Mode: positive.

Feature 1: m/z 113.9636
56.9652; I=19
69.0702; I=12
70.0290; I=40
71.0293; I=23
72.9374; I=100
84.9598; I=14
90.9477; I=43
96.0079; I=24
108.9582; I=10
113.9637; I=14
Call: Probably not a sample metabolite as such: iron adduct ion, FeC2H4NO+. Retention time: 117 s.

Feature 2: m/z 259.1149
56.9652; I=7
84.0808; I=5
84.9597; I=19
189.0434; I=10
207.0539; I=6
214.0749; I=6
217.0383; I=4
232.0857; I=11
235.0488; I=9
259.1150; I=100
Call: Small ions: 84.0808 C5H10N+. Possible markers: 84.0808 (lysine or pipecolate immonium). Retention time: 105 s.

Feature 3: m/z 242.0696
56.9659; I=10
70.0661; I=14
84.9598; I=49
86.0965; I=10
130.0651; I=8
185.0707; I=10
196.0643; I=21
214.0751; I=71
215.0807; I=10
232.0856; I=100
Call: Precursor loses CO to 214.0751, CH2O2 to 196.0643. Small ions: 130.0651 C9H8N+, 86.0965 C5H12N+. Retention time: 113 s.

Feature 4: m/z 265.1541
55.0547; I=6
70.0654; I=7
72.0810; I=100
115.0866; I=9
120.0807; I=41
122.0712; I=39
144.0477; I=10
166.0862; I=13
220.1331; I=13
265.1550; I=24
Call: [M+H]+ of C14H20N2O3; probably Valylphenylalanine, CC(C)C(N)C(=O)NC(Cc1ccccc1)C(=O)O or a near isomer. Class: Carboxylic acids and derivatives. Retention time: 110 s.
Candidates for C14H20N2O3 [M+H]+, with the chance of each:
Valylphenylalanine, CC(C)C(N)C(=O)NC(Cc1ccccc1)C(=O)O (76%)
none of these (24%)
Annotated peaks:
m/z 265.1550 C14H21N2O3+ precursor
m/z 220.1331 C13H18NO2+
m/z 166.0862 C9H12NO2+
m/z 120.0807 C8H10N+
m/z 115.0866 C5H11N2O+
m/z 72.0810 C4H10N+
m/z 70.0654 C4H8N+
m/z 55.0547 C4H7+

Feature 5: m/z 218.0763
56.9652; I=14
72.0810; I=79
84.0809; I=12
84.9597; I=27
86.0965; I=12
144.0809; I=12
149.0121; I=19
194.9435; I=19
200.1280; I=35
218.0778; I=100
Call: Small ions: 144.0809 C10H10N+. Retention time: 116 s.

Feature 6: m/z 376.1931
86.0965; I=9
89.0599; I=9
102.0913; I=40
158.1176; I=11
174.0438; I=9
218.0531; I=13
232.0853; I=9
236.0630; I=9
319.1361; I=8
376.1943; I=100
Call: Ion formula probably C15H31NNaO8+. This ion alone may not settle the call. Retention time: 109 s.
Annotated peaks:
m/z 376.1943 C15H31NNaO8+ precursor
m/z 319.1361 C12H24NaO8+
m/z 158.1176 C8H16NO2+
m/z 102.0913 C5H12NO+
m/z 89.0599 C4H9O2+
m/z 86.0965 C5H12N+

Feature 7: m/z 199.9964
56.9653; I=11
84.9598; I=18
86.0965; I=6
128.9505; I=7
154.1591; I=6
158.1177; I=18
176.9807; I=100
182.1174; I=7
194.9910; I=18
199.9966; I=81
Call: Reads as inorganic or metal-containing ion. Retention time: 114 s.

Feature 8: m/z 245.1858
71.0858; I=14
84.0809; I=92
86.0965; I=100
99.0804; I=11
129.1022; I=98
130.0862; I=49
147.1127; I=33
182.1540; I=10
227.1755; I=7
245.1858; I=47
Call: Tentatively 6-amino-2-(hexanoylamino)hexanoic acid, CCCCCC(=O)NC(CCCCN)C(=O)O (C12H24N2O3, [M+H]+). Class: Carboxylic acids and derivatives. Retention time: 111 s.
Candidates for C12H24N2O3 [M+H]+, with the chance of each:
6-amino-2-(hexanoylamino)hexanoic acid, CCCCCC(=O)NC(CCCCN)C(=O)O (62%)
2-amino-6-(hexanoylamino)hexanoic acid, CCCCCC(=O)NCCCCC(N)C(=O)O (5%)
none of these (33%)
Annotated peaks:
m/z 245.1858 C12H25N2O3+ precursor
m/z 227.1755 C12H23N2O2+
m/z 182.1540 C11H20NO+
m/z 147.1127 C6H15N2O2+
m/z 130.0862 C6H12NO2+
m/z 129.1022 C6H13N2O+
m/z 99.0804 C6H11O+
m/z 86.0965 C5H12N+
m/z 84.0809 C5H10N+
m/z 71.0858 C5H11+

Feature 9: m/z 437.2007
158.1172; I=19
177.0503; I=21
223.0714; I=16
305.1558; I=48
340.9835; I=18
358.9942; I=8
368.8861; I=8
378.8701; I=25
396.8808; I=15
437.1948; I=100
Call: Not annotated. Retention time: 108 s.

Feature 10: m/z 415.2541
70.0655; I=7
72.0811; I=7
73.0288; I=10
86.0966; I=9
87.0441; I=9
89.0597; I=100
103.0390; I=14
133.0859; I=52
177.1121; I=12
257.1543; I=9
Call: Tentatively Nonaethylene glycol, OCCOCCOCCOCCOCCOCCOCCOCCOCCO (C18H38O10, [M+H]+). Retention time: 106 s.
Candidates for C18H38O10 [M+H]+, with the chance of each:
Nonaethylene glycol, OCCOCCOCCOCCOCCOCCOCCOCCOCCO (61%)
none of these (39%)
Annotated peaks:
m/z 177.1121 C8H17O4+
m/z 103.0390 C4H7O3+
m/z 89.0597 C4H9O2+
m/z 87.0441 C4H7O2+
m/z 73.0288 C3H5O2+

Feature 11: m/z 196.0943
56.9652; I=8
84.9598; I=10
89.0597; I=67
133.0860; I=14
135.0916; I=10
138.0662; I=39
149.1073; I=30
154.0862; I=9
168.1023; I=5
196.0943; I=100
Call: Ion formula C8H15NNaO3+; adduct and structure open. This ion alone may not settle the call. Retention time: 116 s.

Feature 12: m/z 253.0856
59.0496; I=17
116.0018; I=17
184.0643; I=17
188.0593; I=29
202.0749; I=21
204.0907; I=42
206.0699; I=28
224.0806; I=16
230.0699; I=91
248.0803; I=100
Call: Probably not a sample metabolite as such: calcium adduct ion, CaC10H17N2O3+. Retention time: 117 s.

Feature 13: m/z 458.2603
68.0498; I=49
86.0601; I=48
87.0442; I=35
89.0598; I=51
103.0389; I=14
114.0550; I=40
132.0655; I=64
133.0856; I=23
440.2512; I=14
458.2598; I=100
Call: Likely formula C19H39NO11 ([M+H]+, ion C19H40NO11+). Class: Carboxylic acids and derivatives. Retention time: 116 s.
Annotated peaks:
m/z 458.2598 C19H40NO11+ precursor
m/z 440.2512 C19H38NO10+
m/z 132.0655 C5H10NO3+
m/z 114.0550 C5H8NO2+
m/z 103.0389 C4H7O3+
m/z 89.0598 C4H9O2+
m/z 87.0442 C4H7O2+
m/z 86.0601 C4H8NO+
m/z 68.0498 C4H6N+

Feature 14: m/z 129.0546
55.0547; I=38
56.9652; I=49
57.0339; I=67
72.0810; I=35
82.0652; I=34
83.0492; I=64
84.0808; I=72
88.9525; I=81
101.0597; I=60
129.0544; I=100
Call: Precursor loses CO to 101.0597, CH2O2 to 83.0492, C2H2O3 to 55.0547. Small ions: 101.0597 C5H9O2+, 83.0492 C5H7O+, 57.0339 C3H5O+, 55.0547 C4H7+. Retention time: 105 s.

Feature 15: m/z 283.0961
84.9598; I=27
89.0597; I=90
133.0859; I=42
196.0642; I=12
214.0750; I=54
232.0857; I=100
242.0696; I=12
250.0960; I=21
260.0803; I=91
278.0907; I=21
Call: Small ions: 89.0597 C4H9O2+. Possible markers: 89.0597 (polyethylene glycol unit). Retention time: 113 s.

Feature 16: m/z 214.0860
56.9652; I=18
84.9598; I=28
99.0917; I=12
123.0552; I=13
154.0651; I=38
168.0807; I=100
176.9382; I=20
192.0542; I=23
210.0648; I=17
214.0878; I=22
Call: Ion formula C13H12NO2+; adduct and structure open. Retention time: 104 s.

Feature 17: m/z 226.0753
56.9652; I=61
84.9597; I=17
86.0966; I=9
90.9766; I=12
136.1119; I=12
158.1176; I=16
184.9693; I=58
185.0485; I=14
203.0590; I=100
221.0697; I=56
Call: Small ions: 86.0966 C5H12N+. Retention time: 111 s.

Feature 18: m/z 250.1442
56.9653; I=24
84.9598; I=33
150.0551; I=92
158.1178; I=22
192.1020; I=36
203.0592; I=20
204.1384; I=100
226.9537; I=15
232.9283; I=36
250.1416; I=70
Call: Precursor loses CH2O2 to 204.1384. Tentative formulas, best first: C14H20NO3+ (score 0.84, explains 59%). If right, neutral C14H19NO3, [M+H]+. If C14H20NO3+: peaks explained: 204.1384 C13H18NO+, 192.1020 C11H14NO2+, 158.1178 C8H16NO2+, 150.0551 C8H8NO2+. Retention time: 114 s.

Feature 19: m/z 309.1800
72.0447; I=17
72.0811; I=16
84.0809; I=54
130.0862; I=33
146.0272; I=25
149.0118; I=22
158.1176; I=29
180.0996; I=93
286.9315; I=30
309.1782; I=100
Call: Small ions: 158.1176 C8H16NO2+, 130.0862 C6H12NO2+, 84.0809 C5H10N+, 72.0811 C4H10N+, 72.0447 C3H6NO+. Possible markers: 84.0809 (lysine or pipecolate immonium). Retention time: 109 s.

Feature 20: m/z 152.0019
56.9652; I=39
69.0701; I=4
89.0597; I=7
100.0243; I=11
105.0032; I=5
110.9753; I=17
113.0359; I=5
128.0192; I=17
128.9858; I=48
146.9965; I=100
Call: Reads as metal adduct ion. Retention time: 107 s.

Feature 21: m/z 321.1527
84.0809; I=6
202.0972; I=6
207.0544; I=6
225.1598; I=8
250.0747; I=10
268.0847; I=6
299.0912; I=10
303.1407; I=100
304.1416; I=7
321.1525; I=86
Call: Probably not a sample metabolite as such: calcium adduct ion, CaC12H29N2O3S+. Retention time: 108 s.

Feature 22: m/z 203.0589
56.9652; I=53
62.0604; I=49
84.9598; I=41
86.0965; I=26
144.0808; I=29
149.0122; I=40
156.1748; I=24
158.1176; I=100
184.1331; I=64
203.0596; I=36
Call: Small ions: 86.0965 C5H12N+, 62.0604 C2H8NO+. Possible markers: 86.0965 (leucine or isoleucine immonium). Retention time: 108 s.

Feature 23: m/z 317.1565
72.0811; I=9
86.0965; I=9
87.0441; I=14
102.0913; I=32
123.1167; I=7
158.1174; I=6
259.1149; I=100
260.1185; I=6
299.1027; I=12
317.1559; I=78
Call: Likely formula C13H26O7 ([M+Na]+, ion C13H26NaO7+). This ion alone may not settle the call. Retention time: 115 s.
Annotated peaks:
m/z 317.1559 C13H26NaO7+ precursor
m/z 259.1149 C10H20NaO6+
m/z 123.1167 C9H15+
m/z 87.0441 C4H7O2+

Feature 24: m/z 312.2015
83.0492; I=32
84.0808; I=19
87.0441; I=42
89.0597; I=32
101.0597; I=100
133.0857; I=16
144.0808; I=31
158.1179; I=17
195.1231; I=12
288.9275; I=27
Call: Ion formula C13H30NO7+; adduct and structure open. This scan alone may not settle the call. Retention time: 112 s.
Annotated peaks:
m/z 195.1231 C8H19O5+
m/z 158.1179 C8H16NO2+
m/z 101.0597 C5H9O2+
m/z 89.0597 C4H9O2+
m/z 87.0441 C4H7O2+
m/z 83.0492 C5H7O+

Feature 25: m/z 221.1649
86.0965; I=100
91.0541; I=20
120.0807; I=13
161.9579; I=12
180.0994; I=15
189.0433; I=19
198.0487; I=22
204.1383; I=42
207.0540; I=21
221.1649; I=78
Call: Likely formula C13H20N2O ([M+H]+, ion C13H21N2O+). Class: Benzene and substituted derivatives. This scan alone may not settle the call. Retention time: 106 s.
Candidates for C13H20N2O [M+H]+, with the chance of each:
N-(5-aminopentyl)-2-phenylacetamide, NCCCCCNC(=O)Cc1ccccc1 (in silico) (20%)
none of these (80%)
Annotated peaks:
m/z 221.1649 C13H21N2O+ precursor
m/z 204.1383 C13H18NO+
m/z 120.0807 C8H10N+
m/z 91.0541 C7H7+
m/z 86.0965 C5H12N+

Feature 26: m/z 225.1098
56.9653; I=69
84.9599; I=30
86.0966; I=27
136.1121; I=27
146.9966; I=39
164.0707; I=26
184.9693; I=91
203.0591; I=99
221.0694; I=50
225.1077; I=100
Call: Small ions: 86.0966 C5H12N+. Possible markers: 86.0966 (leucine or isoleucine immonium). Retention time: 107 s.

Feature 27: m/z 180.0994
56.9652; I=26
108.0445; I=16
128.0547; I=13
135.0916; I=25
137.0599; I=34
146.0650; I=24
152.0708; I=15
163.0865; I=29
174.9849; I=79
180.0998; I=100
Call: Ion formula probably C8H15NNaO2+. This ion alone may not settle the call. Some main peaks are unassigned, so the spectrum may be mixed. Retention time: 111 s.

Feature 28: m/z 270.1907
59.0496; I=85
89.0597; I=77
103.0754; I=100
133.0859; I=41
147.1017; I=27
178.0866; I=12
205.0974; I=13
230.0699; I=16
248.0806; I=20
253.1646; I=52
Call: [M+NH4]+ of C11H24O6, probably 2,5,8,11,14-Pentaoxahexadecan-16-ol, COCCOCCOCCOCCOCCO. Class: Organooxygen compounds. Retention time: 114 s.
Candidates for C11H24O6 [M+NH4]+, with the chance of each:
2,5,8,11,14-Pentaoxahexadecan-16-ol, COCCOCCOCCOCCOCCO (88%)
none of these (12%)
Annotated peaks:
m/z 253.1646 C11H25O6+
m/z 147.1017 C7H15O3+ from *CCOCCOCCOC
m/z 103.0754 C5H11O2+ from *CCOCCOC
m/z 89.0597 C4H9O2+
m/z 59.0496 C3H7O+

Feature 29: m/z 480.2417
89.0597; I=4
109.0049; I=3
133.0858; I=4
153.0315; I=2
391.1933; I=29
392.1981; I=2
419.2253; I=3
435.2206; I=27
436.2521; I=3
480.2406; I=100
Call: Likely formula C19H39NO11 ([M+Na]+, ion C19H39NNaO11+). Class: Carboxylic acids and derivatives. This ion alone may not settle the call. Retention time: 116 s.
Annotated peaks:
m/z 480.2406 C19H39NNaO11+ precursor
m/z 436.2521 C18H39NNaO9+
m/z 435.2206 C18H36NaO10+
m/z 419.2253 C18H36NaO9+
m/z 391.1933 C16H32NaO9+
m/z 89.0597 C4H9O2+

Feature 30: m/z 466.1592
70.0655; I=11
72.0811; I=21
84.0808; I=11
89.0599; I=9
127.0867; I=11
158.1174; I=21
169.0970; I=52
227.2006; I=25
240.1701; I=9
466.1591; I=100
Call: Small ions: 127.0867 C6H11N2O+, 89.0599 C4H9O2+, 84.0808 C5H10N+, 72.0811 C4H10N+, 70.0655 C4H8N+. Possible markers: 89.0599 (polyethylene glycol unit), 84.0808 (lysine or pipecolate immonium), 70.0655 (proline immonium). Retention time: 110 s.

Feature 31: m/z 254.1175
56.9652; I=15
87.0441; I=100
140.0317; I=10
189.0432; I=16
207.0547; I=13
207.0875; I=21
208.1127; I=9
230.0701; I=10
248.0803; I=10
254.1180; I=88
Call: Ion formula probably C16H16NO2+. This ion alone may not settle the call. Retention time: 105 s.
Annotated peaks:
m/z 254.1180 C16H16NO2+ precursor
m/z 208.1127 C15H14N+
m/z 87.0441 C4H7O2+

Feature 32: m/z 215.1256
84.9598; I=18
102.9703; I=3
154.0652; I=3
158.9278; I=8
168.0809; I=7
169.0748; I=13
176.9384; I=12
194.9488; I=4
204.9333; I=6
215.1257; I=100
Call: Reads as inorganic or metal-containing ion. This scan alone may not settle the call. Retention time: 115 s.

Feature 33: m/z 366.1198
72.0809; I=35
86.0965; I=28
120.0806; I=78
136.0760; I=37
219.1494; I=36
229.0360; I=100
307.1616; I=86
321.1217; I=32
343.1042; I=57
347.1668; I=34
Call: Small ions: 136.0760 C8H10NO+, 120.0806 C8H10N+, 86.0965 C5H12N+, 72.0809 C4H10N+. Possible markers: 136.0760 (tyrosine immonium), 120.0806 (phenylalanine immonium), 86.0965 (leucine or isoleucine immonium). Retention time: 105 s.

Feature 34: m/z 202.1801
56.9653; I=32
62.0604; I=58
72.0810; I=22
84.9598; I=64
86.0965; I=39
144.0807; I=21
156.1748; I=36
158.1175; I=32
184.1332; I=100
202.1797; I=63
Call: Likely formula C11H23NO2 ([M+H]+, ion C11H24NO2+). Retention time: 115 s.
Candidates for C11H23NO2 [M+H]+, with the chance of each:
4-Hydroxy-1-(2-hydroxyethyl)-2,2,6,6-tetramethylpiperidine, CC1(C)CC(O)CC(C)(C)N1CCO (16%)
N-(2-hydroxyethyl)nonanamide, CCCCCCCCC(=O)NCCO (7%)
none of these (77%)
Annotated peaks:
m/z 202.1797 C11H24NO2+ precursor
m/z 158.1175 C8H16NO2+
m/z 156.1748 C10H22N+
m/z 86.0965 C5H12N+
m/z 72.0810 C4H10N+
m/z 62.0604 C2H8NO+

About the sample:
Source: Homo sapiens
Acquired on: Q Exactive
Study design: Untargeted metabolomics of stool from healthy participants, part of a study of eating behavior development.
Run details: method: C18 RP-UHPLC, Q Exactive, positive mode; extract: ethanol-water (9:1); material: stool; clinical group: healthy
Data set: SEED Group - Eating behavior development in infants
Tags: Metabolomics
